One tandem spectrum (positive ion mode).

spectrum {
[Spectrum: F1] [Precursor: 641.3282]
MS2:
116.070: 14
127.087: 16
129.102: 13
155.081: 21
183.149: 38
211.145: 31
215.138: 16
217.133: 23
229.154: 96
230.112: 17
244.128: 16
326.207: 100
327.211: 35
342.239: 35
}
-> By mass alone: 116.070 C5H10NO2+. It comes off at 6.2 min.

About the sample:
Sample origin: Photorhabdus or Xenorhabdus
Instrument: impact
Preparation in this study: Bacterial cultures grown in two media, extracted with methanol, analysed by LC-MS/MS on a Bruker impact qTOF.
Method: Bruker impact qTOF LC-MS/MS
Material: bacterial culture extract
Extract: methanol
Data set: PhotoXeno Thai screen
Keywords: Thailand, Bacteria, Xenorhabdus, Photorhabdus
